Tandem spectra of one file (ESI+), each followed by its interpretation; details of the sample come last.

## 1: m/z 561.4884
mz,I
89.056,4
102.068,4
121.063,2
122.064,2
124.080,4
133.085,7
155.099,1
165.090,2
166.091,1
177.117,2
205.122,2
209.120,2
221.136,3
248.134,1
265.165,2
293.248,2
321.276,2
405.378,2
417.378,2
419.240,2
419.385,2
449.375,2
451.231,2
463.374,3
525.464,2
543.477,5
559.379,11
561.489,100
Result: Best ion formula, uncertain: C36H65O4+. This scan alone may not settle the call. Observed at 4.5 min.

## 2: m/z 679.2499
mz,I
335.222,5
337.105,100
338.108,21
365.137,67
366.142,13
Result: Best ion formula, uncertain: C38H40NaO10+. Another ion of the same compound would help confirm this. Observed at 4.5 min.
Peak formulas, by exact mass: m/z 335.222 C20H31O4+

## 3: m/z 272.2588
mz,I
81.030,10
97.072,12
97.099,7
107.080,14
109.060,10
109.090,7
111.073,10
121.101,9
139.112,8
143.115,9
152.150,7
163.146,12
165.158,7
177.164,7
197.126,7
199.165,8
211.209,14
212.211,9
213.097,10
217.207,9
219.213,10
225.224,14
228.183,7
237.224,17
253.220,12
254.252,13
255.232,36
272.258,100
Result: The ion is C16H34NO2+. Observed at 4.5 min.

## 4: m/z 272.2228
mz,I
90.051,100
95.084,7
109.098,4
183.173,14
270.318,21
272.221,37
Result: The ion is C15H30NO3+. This scan alone may not settle the call. Some main peaks are unassigned, so the spectrum may be mixed. Observed at 4.4 min.

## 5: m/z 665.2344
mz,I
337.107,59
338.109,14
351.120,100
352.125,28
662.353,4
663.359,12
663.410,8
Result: Tentative formulas, best first: C39H37O10+ (score 0.11, explains 73%). Observed at 4.3 min.

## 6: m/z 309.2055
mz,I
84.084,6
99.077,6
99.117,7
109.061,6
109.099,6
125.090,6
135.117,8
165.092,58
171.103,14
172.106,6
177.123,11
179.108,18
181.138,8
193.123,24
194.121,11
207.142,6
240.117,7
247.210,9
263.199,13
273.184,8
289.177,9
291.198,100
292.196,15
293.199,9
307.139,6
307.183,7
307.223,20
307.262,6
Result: Best ion formula, uncertain: C18H29O4+. Observed at 4.4 min.

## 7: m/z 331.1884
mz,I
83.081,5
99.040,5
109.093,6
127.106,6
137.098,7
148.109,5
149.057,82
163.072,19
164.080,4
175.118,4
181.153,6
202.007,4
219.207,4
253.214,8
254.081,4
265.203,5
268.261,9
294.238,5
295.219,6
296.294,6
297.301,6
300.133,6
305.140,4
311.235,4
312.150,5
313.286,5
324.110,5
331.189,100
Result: Best ion formula, uncertain: C20H27O4+. This scan alone may not settle the call. Observed at 4.4 min.
Peak formulas, by exact mass: m/z 149.057 C9H9O2+; m/z 331.189 precursor

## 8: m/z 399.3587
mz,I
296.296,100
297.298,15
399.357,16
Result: [M+H]+ of C23H46N2O3; probably pendecamaine, CCCCCCCCCCCCCCCC(=O)NCCC[N+](C)(C)CC(=O)[O-] or a near isomer. Likely class: Carboxylic acids and derivatives. Observed at 4.4 min.
Chance of each structure for C23H46N2O3 [M+H]+: pendecamaine, CCCCCCCCCCCCCCCC(=O)NCCC[N+](C)(C)CC(=O)[O-], p=0.80; something else, p=0.20
Peak formulas, by exact mass: m/z 296.296 C19H38NO+; m/z 399.357 precursor

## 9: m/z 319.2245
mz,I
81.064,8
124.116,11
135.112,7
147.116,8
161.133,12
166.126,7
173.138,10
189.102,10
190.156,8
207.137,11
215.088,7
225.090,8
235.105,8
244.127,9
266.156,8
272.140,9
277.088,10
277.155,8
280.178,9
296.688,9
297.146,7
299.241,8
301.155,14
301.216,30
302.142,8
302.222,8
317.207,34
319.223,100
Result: Best ion formula, uncertain: C20H31O3+. This scan alone may not settle the call. Observed at 4.4 min.

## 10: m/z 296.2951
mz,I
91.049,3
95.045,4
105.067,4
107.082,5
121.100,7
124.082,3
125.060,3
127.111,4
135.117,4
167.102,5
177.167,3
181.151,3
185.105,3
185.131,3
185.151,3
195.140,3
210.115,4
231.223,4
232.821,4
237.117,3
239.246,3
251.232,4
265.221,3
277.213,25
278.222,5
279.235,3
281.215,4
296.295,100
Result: Best ion formula, uncertain: C19H38NO+. May be an in-source fragment. Observed at 4.4 min.

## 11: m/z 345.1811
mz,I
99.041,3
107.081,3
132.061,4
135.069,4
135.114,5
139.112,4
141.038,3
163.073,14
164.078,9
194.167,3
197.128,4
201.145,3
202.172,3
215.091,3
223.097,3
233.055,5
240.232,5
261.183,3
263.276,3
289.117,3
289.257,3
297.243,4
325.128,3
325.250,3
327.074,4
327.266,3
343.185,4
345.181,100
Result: Best ion formula, uncertain: C19H25N2O4+. This scan alone may not settle the call. Observed at 4.4 min.

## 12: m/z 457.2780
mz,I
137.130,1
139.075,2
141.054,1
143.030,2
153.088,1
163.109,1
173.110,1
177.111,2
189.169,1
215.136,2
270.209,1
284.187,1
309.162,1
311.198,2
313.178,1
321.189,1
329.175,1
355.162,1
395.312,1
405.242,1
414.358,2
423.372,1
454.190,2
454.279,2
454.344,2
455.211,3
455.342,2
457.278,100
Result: Best ion formula, uncertain: C22H42NaO8+. Another ion of the same compound would help confirm this. Observed at 4.5 min.

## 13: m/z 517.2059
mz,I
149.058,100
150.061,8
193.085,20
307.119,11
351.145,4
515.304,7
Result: Best ion formula, uncertain: C27H33O10+. Observed at 4.4 min.
Chance of each structure for C27H32O10 [M+H]+: O=C(CCCC(=O)OCCOCCOC(=O)c1ccccc1)OCCOCCOC(=O)c1ccccc1 (in silico), p=0.17; something else, p=0.83
Peak formulas, by exact mass: m/z 149.058 C9H9O2+; m/z 193.085 C11H13O3+; m/z 307.119 C16H19O6+; m/z 351.145 C18H23O7+

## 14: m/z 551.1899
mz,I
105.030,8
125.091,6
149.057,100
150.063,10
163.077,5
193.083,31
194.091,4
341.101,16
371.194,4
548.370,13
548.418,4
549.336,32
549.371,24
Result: The ion is C30H31O10+. This scan alone may not settle the call. Some main peaks are unassigned, so the spectrum may be mixed. Observed at 4.5 min.

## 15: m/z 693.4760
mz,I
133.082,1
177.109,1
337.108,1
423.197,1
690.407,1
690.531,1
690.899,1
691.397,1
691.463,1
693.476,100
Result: Best ion formula, uncertain: C34H70NaO12+. This scan alone may not settle the call. Observed at 4.7 min.

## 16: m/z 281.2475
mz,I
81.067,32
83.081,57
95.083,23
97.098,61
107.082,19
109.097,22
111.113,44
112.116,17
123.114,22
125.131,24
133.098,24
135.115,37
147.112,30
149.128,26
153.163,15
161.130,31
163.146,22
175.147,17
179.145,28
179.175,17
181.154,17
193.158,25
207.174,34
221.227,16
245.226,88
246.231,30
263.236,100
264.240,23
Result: The ion is C18H33O2+. This scan alone may not settle the call. Some main peaks are unassigned, so the spectrum may be mixed. Observed at 4.5 min.

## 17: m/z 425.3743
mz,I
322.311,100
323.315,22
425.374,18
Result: [M+H]+ of C25H48N2O3; a weak lead is CCCCCCCCC=CCCCCCCCC(=O)NCCC[N+](C)(C)CC(=O)[O-] or something close to it. Observed at 4.5 min.
Chance of each structure for C25H48N2O3 [M+H]+: CCCCCCCCC=CCCCCCCCC(=O)NCCC[N+](C)(C)CC(=O)[O-], p=0.69; something else, p=0.31
Peak formulas, by exact mass: m/z 322.311 C21H40NO+; m/z 425.374 precursor

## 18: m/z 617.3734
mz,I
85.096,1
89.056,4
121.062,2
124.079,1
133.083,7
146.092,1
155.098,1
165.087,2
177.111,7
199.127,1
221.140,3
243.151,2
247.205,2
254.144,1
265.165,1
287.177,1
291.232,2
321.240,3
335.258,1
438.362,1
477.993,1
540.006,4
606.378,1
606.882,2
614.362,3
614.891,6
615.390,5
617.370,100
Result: Best ion formula, uncertain: C28H57O14+. This scan alone may not settle the call. Observed at 4.6 min.

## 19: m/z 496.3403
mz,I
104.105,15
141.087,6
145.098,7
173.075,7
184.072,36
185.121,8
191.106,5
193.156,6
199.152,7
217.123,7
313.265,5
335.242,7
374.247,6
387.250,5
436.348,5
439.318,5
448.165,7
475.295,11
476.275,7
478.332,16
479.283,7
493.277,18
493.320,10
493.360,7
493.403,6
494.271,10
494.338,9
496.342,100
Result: Best ion formula, uncertain: C24H51NO7P+. Observed at 4.4 min.

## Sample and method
Organism or sample type: Homo sapiens
Instrument: maXis
Run details: material: skin; clinical group: healthy
Data set: DrugMetabolism
